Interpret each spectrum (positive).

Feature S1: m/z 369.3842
369.3834[174] "C23H49N2O+ (precursor)"
326.3328[30]
325.3291[203]
324.3270[999] "C21H42NO+ (loss of C2H7N)"
Assignment: [M+H]+ of C23H48N2O; probably Stearamidopropyl dimethylamine, CCCCCCCCCCCCCCCCCC(=O)NCCCN(C)C or a near isomer. Likely class: Fatty Acyls. Estimated probability 0.80. RT 8.6 min.
Structure candidates for C23H48N2O [M+H]+, most likely first: 0.80 Stearamidopropyl dimethylamine, CCCCCCCCCCCCCCCCCC(=O)NCCCN(C)C; 0.20 none of these

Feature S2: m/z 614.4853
614.4824[158] "C31H68NO10+ (precursor)"
598.4621[229]
597.4542[252] "C31H65O10+ (loss of NH3)"
553.4256[61] "C29H61O9+ (loss of C2H7NO)"
416.2524[60] "C17H38NO10+ (loss of C14H30)"
415.2537[180] "C18H39O10+ (loss of C13H29N)"
371.2276[76] "C16H35O9+"
327.2011[69] "C14H31O8+"
315.2888[128] "C19H39O3+"
283.1737[55] "C12H27O7+"
271.2627[227] "C17H35O2+"
265.1645[66] "C12H25O6+"
227.2359[140] "C15H31O+"
221.1387[188] "C10H21O5+"
183.2103[222] "C13H27+"
178.1138[117]
177.1117[821]
175.0977[62] "C8H15O4+"
141.1616[62]
134.0913[83]
133.0864[999]
127.1461[70]
Assignment: [M+NH4]+ of C31H64O10; a weak lead is CCCCCCCCCCCCCOCCOCCOCCOCCOCCOCCOCCOCCOCCO or something close to it. Likely class: Organooxygen compounds. Estimated probability 0.51. RT 9.1 min.
Structure candidates for C31H64O10 [M+NH4]+, most likely first: 0.37 CCCCCCCCCCCCCOCCOCCOCCOCCOCCOCCOCCOCCOCCO; 0.06 CC(C)CCCCCCCCCCOCCOCCOCCOCCOCCOCCOCCOCCOCCO; 0.04 CCCCCCCCCCC(C)COCCOCCOCCOCCOCCOCCOCCOCCOCCO; 0.53 none of these

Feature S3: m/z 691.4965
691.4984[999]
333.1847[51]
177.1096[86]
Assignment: Best ion formula, uncertain: C35H72NaO11+. Another ion of the same compound would help confirm this. RT 9.9 min.

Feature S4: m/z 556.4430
556.4398[65] "C28H62NO9+ (precursor)"
540.4177[136]
539.4140[307] "C28H59O9+ (loss of NH3)"
371.2281[291] "C16H35O9+ (loss of C12H27N)"
327.1979[91] "C14H31O8+"
301.2724[106] "C18H37O3+"
283.1763[103] "C12H27O7+"
265.1663[94] "C12H25O6+"
258.2522[52]
257.2466[196] "C16H33O2+"
239.1500[54] "C10H23O6+"
221.1375[161] "C10H21O5+"
214.2261[80]
213.2209[179] "C14H29O+"
178.1180[57]
177.1124[618]
175.0965[64] "C8H15O4+"
169.1939[192] "C12H25+"
135.1015[54] "C6H15O3+"
134.0898[56]
133.0863[999]
113.1344[52]
Assignment: [M+NH4]+ of C28H58O9; a weak lead is Octaethylene glycol monododecyl ether, CCCCCCCCCCCCOCCOCCOCCOCCOCCOCCOCCOCCO or something close to it. Likely class: Organooxygen compounds. Estimated probability 0.60. RT 8.6 min.
Structure candidates for C28H58O9 [M+NH4]+, most likely first: 0.60 Octaethylene glycol monododecyl ether, CCCCCCCCCCCCOCCOCCOCCOCCOCCOCCOCCOCCO; 0.40 none of these

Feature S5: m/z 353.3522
353.3529[999] "C22H45N2O+ (precursor)"
338.3407[32]
325.3286[24]
324.3242[172] "C21H42NO+ (loss of CH3N)"
309.3257[42] "C20H41N2+ (loss of C2H4O)"
Assignment: C22H45N2O+; most likely C22H44N2O as [M+H]+. No structure assigned. Estimated probability 0.78. RT 8.5 min.
Structure candidates, most likely first: 0.43 2-(2-heptadecyl-4,5-dihydroimidazol-1-yl)ethanol, CCCCCCCCCCCCCCCCCC1=NCCN1CCO as [M+H]+; 0.04 CCCCCCCCCCCCCCCC1=NCC[N+]1(CC)CCO as [M]+; 0.53 none of these

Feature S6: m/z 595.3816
595.3809[999] "C33H55O9+ (precursor)"
509.2715[29] "C27H41O9+ (loss of C6H14)"
247.2045[12] "C17H27O+"
199.0929[11]
Assignment: Composition C33H55O9+; not identified further. This scan alone may not settle the call. Estimated probability 0.91. RT 8.4 min.
Structure candidates for C33H54O9 [M+H]+, most likely first: 0.30 CC(C)CCC(O)C(C)C1C(OC2OC(CO)C(O)C(O)C2O)CC2C3CC=C4CC(O)CCC4(C)C3CC(=O)C21C; 0.70 none of these

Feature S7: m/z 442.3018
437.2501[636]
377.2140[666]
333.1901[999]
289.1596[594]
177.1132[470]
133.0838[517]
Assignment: Best ion formula, uncertain: C20H44NO9+. Some main peaks are unassigned, so the spectrum may be mixed. RT 8.9 min.

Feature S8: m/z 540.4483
524.4228[82]
523.4196[349] "C28H59O8+ (loss of NH3)"
479.3969[54] "C26H55O7+ (loss of C2H7NO)"
435.3650[56] "C24H51O6+ (loss of C4H11NO2)"
327.2024[330] "C14H31O8+"
286.2840[110]
285.2789[112] "C18H37O2+"
283.1740[102] "C12H27O7+"
242.2549[58]
241.2554[68]
239.1484[99] "C10H23O6+"
221.1383[128]
197.2271[145] "C14H29+"
195.1216[57] "C8H19O5+"
177.1122[705]
155.1783[75] "C11H23+"
141.1628[80] "C10H21+"
134.0907[77]
133.0869[999]
127.1474[77] "C9H19+"
117.0891[93] "C6H13O2+"
111.1165[62] "C8H15+"
Assignment: C28H62NO8+; most likely C28H58O8 as [M+NH4]+. No structure assigned. Likely class: Organooxygen compounds. This scan alone may not settle the call. Estimated probability 0.85. RT 9.6 min.
Structure candidates for C28H58O8 [M+NH4]+, most likely first: 0.36 CCCCCCCCCCCCCCOCCOCCOCCOCCOCCOCCOCCO; 0.64 none of these

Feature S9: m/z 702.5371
702.5349[319] "C35H76NO12+ (precursor)"
686.5106[117] "C34H72NO12+ (loss of CH4)"
685.5034[313] "C35H73O12+ (loss of NH3)"
503.3096[121] "C22H47O12+ (loss of C13H29N)"
315.2912[170] "C19H39O3+"
309.1874[72]
271.2651[133] "C17H35O2+"
265.1670[135]
227.2358[67] "C15H31O+"
223.1567[67]
221.1383[223] "C10H21O5+"
219.1232[103] "C10H19O5+"
183.2098[313] "C13H27+"
178.1119[85]
177.1130[580]
175.0955[78] "C8H15O4+"
134.0914[96]
133.0869[999]
131.0691[71] "C6H11O3+"
127.1479[143] "C9H19+"
125.1300[67]
89.0585[97] "C4H9O2+"
Assignment: C35H76NO12+; most likely C35H72O12 as [M+NH4]+. No structure assigned. Likely class: Organooxygen compounds. Estimated probability 0.79. RT 9.0 min.
Structure candidates for C35H72O12 [M+NH4]+, most likely first: 0.32 CCCCCCCCCCCCCOCCOCCOCCOCCOCCOCCOCCOCCOCCOCCOCCO; 0.04 CC(C)CCCCCCCCCCOCCOCCOCCOCCOCCOCCOCCOCCOCCOCCOCCO; 0.64 none of these

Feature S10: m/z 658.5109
658.5106[320] "C33H72NO11+ (precursor)"
642.4843[111] "C32H68NO11+ (loss of CH4)"
641.4866[253] "C33H69O11+ (loss of NH3)"
460.2858[75]
459.2789[174] "C20H43O11+ (loss of C13H29N)"
416.2511[51] "C17H38NO10+"
327.1992[58] "C14H31O8+"
316.2952[77]
315.2868[135] "C19H39O3+"
272.2691[54]
271.2621[178] "C17H35O2+"
265.1648[122] "C12H25O6+"
227.2357[148] "C15H31O+"
221.1399[349] "C10H21O5+"
184.2144[57]
183.2110[230] "C13H27+"
178.1146[99]
177.1115[784]
134.0885[113]
133.0862[999]
117.0919[108] "C6H13O2+"
113.1305[76] "C8H17+"
Assignment: [M+NH4]+ of C33H68O11; a weak lead is C13-Alcohol-10-ethoxylate, CCCCCCCCCCCCCOCCOCCOCCOCCOCCOCCOCCOCCOCCOCCO or something close to it. Likely class: Organooxygen compounds. Estimated probability 0.52. RT 9.0 min.
Structure candidates for C33H68O11 [M+NH4]+, most likely first: 0.41 C13-Alcohol-10-ethoxylate, CCCCCCCCCCCCCOCCOCCOCCOCCOCCOCCOCCOCCOCCOCCO; 0.04 CC(C)CCCCCCCCCCOCCOCCOCCOCCOCCOCCOCCOCCOCCOCCO; 0.55 none of these

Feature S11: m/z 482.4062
466.3855[80]
465.3818[242] "C25H53O7+ (loss of NH3)"
285.1816[54]
284.1783[153]
283.1755[524] "C12H27O7+ (loss of C13H29N)"
272.2677[45]
271.2642[78]
240.1543[44]
239.1497[178] "C10H23O6+"
227.2367[95] "C15H31O+"
221.1393[66]
196.1247[59]
195.1235[116] "C8H19O5+"
183.2092[108] "C13H27+"
177.1126[586]
151.0938[58]
134.0901[68]
133.0869[999]
127.1470[68] "C9H19+"
Assignment: C25H56NO7+; most likely C25H52O7 as [M+NH4]+. No structure assigned. Likely class: Organooxygen compounds. Estimated probability 0.87. RT 9.2 min.
Structure candidates for C25H52O7 [M+NH4]+, most likely first: 0.24 CCCCCCCCCCCCCOCCOCCOCCOCCOCCOCCO; 0.08 CCCCCCCCCCCC(C)OCCOCCOCCOCCOCCOCCO (in silico); 0.68 none of these

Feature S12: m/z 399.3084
399.3088[999] "C21H44NaO5+ (precursor)"
312.2963[30]
311.2937[114] "C20H39O2+ (loss of CH5NaO3)"
Assignment: [M+Na]+ of C21H44O5; a weak lead is 2-[2-[2-(2-tridecan-7-yloxyethoxy)ethoxy]ethoxy]ethanol, CCCCCCC(CCCCCC)OCCOCCOCCOCCO or something close to it. Likely class: Organooxygen compounds. Another ion of the same compound would help confirm this. Estimated probability 0.52. RT 9.2 min.

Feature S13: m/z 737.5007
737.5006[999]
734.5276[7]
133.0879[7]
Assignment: Best ion formula, uncertain: C36H74NaO13+. This scan alone may not settle the call. RT 8.5 min.

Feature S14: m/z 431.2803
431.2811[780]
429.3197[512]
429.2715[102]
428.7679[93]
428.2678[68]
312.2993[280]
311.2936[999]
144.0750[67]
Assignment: Composition C26H39O5+; not identified further. This scan alone may not settle the call. RT 8.9 min.

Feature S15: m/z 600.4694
600.4708[214] "C30H66NO10+ (precursor)"
584.4433[164] "C29H62NO10+ (loss of CH4)"
583.4412[326] "C30H63O10+ (loss of NH3)"
415.2544[120] "C18H39O10+ (loss of C12H27N)"
363.3097[76] "C20H43O5+"
302.2754[57]
301.2728[147] "C18H37O3+"
265.1634[109] "C12H25O6+"
257.2461[317] "C16H33O2+"
221.1386[198] "C10H21O5+"
213.2200[180] "C14H29O+"
178.1144[87]
177.1124[772]
170.2004[55]
169.1948[203] "C12H25+"
161.1169[58] "C8H17O3+"
135.0939[78]
134.0888[102]
133.0864[999]
127.1478[56] "C9H19+"
117.0925[91] "C6H13O2+"
111.1178[64] "C8H15+"
Assignment: [M+NH4]+ of C30H62O10; a weak lead is Polidocanol, CCCCCCCCCCCCOCCOCCOCCOCCOCCOCCOCCOCCOCCO or something close to it. Likely class: Organooxygen compounds. Estimated probability 0.58. RT 8.6 min.
Structure candidates for C30H62O10 [M+NH4]+, most likely first: 0.58 Polidocanol, CCCCCCCCCCCCOCCOCCOCCOCCOCCOCCOCCOCCOCCO; 0.42 none of these

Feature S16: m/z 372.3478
372.3498[88] "C22H46NO3+ (precursor)"
354.3390[31]
311.3129[50]
310.3100[168] "C20H40NO+ (loss of C2H6O2)"
285.2675[29]
284.2671[165]
283.2633[999] "C18H35O2+ (loss of C4H11NO)"
Assignment: C22H46NO3+; most likely C22H45NO3 as [M+H]+. No structure assigned. Estimated probability 0.82. RT 8.3 min.
Structure candidates for C22H46NO3 [M]+, most likely first: 0.11 2-hexadecanoyloxyethyl-(2-hydroxyethyl)-dimethylazanium, CCCCCCCCCCCCCCCC(=O)OCC[N+](C)(C)CCO; 0.89 none of these

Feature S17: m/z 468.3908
466.5368[52]
452.3673[61]
451.3599[260] "C24H51O7+ (loss of NH3)"
407.3326[122] "C22H47O6+ (loss of C2H7NO)"
301.2768[108]
284.1759[72]
283.1761[309] "C12H27O7+ (loss of C12H27N)"
265.1663[58]
257.2470[187] "C16H33O2+"
245.1598[52]
239.1499[152] "C10H23O6+"
213.2193[143] "C14H29O+"
196.1215[70]
195.1236[98] "C8H19O5+"
178.1164[129]
177.1128[845]
169.1937[148] "C12H25+"
134.0911[135]
133.0856[999]
127.1511[78]
111.1182[69] "C8H15+"
107.0654[50]
Assignment: [M+NH4]+ of C24H50O7; a weak lead is Hexaethylene glycol monododecyl ether, CCCCCCCCCCCCOCCOCCOCCOCCOCCOCCO or something close to it. Likely class: Organooxygen compounds. Estimated probability 0.53. RT 8.7 min.
Structure candidates for C24H50O7 [M+NH4]+, most likely first: 0.53 Hexaethylene glycol monododecyl ether, CCCCCCCCCCCCOCCOCCOCCOCCOCCOCCO; 0.47 none of these

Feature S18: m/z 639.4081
639.4075[999] "C33H60NaO10+ (precursor)"
553.2993[11] "C27H46NaO10+ (loss of C6H14)"
287.1413[14]
247.2089[13]
Assignment: [M+Na]+ of C33H60O10; probably Nonoxynol-9, CCCCCCCCCc1ccc(OCCOCCOCCOCCOCCOCCOCCOCCOCCO)cc1 or a near isomer. This scan alone may not settle the call. Estimated probability 0.75. RT 8.4 min.
Structure candidates for C33H60O10 [M+Na]+, most likely first: 0.36 Nonoxynol-9, CCCCCCCCCc1ccc(OCCOCCOCCOCCOCCOCCOCCOCCOCCO)cc1; 0.04 CCCCCCCCCc1ccccc1OCCOCCOCCOCCOCCOCCOCCOCCOCCO; 0.60 none of these

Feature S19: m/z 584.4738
582.3760[99]
568.4518[109]
567.4487[317] "C30H63O9+ (loss of NH3)"
372.2282[127]
371.2275[350] "C16H35O9+"
330.3032[93]
327.2027[183] "C14H31O8+"
285.2774[176] "C18H37O2+"
283.1698[131]
265.1696[79]
241.2508[84] "C16H33O+"
239.1494[79] "C10H23O6+"
221.1377[235] "C10H21O5+"
197.2247[226] "C14H29+"
178.1169[66]
177.1125[961]
175.0969[76] "C8H15O4+"
141.1647[72] "C10H21+"
134.0900[112]
133.0859[999]
127.1480[78] "C9H19+"
89.0591[77] "C4H9O2+"
Assignment: [M+NH4]+ of C30H62O9; a weak lead is CCCCCCCCCCCCCCOCCOCCOCCOCCOCCOCCOCCOCCO or something close to it. Likely class: Organooxygen compounds. Estimated probability 0.52. RT 9.5 min.
Structure candidates for C30H62O9 [M+NH4]+, most likely first: 0.52 CCCCCCCCCCCCCCOCCOCCOCCOCCOCCOCCOCCOCCO; 0.48 none of these

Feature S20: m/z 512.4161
496.3924[84]
495.3851[283] "C26H55O8+ (loss of NH3)"
328.2071[56]
327.2018[196] "C14H31O8+ (loss of C12H27N)"
301.2742[89]
283.1714[80]
265.1623[42] "C12H25O6+"
258.2484[50]
257.2467[164] "C16H33O2+"
239.1492[68] "C10H23O6+"
221.1367[99] "C10H21O5+"
213.2213[206] "C14H29O+"
195.1234[50] "C8H19O5+"
178.1161[67]
177.1122[785]
170.1977[60]
169.1939[261] "C12H25+"
134.0895[80]
133.0863[999]
113.1337[56] "C8H17+"
111.1174[60] "C8H15+"
89.0604[55] "C4H9O2+"
Assignment: [M+NH4]+ of C26H54O8; a weak lead is Dodecylheptaglycol, CCCCCCCCCCCCOCCOCCOCCOCCOCCOCCOCCO or something close to it. Likely class: Organooxygen compounds. Estimated probability 0.64. RT 8.7 min.
Structure candidates for C26H54O8 [M+NH4]+, most likely first: 0.64 Dodecylheptaglycol, CCCCCCCCCCCCOCCOCCOCCOCCOCCOCCOCCO; 0.36 none of these

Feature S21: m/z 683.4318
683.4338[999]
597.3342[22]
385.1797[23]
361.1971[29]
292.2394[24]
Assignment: [M+H]+ of C37H62O11, probably Dereplicator Identification - 26-deoxylaidlomycin, CCC(=O)OC(C(C)C(=O)O)C(C)C1OC2(CCC(C)(C3CCC(C)(C4OC(C5OC(C)(O)C(C)CC5C)CC4C)O3)O2)CC(O)C1C. This scan alone may not settle the call. Estimated probability 0.74. RT 8.3 min.
Structure candidates for C37H62O11 [M+H]+, most likely first: 0.74 Dereplicator Identification - 26-deoxylaidlomycin, CCC(=O)OC(C(C)C(=O)O)C(C)C1OC2(CCC(C)(C3CCC(C)(C4OC(C5OC(C)(O)C(C)CC5C)CC4C)O3)O2)CC(O)C1C; 0.26 none of these

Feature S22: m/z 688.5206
688.5254[582] "C34H74NO12+ (precursor)"
673.4979[88]
672.5014[108]
671.4954[248] "C34H71O12+ (loss of NH3)"
503.3032[173] "C22H47O12+ (loss of C12H27N)"
327.1983[142]
309.1930[106]
301.2722[184] "C18H37O3+"
265.1622[97] "C12H25O6+"
258.2534[116]
257.2478[411] "C16H33O2+"
222.1391[86]
221.1394[244] "C10H21O5+"
219.1282[72]
213.2215[254] "C14H29O+"
178.1164[85]
177.1130[959]
175.0952[154] "C8H15O4+"
169.1943[282] "C12H25+"
134.0909[74]
133.0859[999]
117.0914[96] "C6H13O2+"
Assignment: [M+NH4]+ of C34H70O12; a weak lead is CCCCCCCCCCCCOCCOCCOCCOCCOCCOCCOCCOCCOCCOCCOCCO or something close to it. Likely class: Organooxygen compounds. Estimated probability 0.61. RT 8.6 min.
Structure candidates for C34H70O12 [M+NH4]+, most likely first: 0.61 CCCCCCCCCCCCOCCOCCOCCOCCOCCOCCOCCOCCOCCOCCOCCO; 0.39 none of these

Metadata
Organism listed for the study: Homo sapiens
Mass spectrometer: maXis
Run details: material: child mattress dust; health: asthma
Data set: Mattress Dust
Accession: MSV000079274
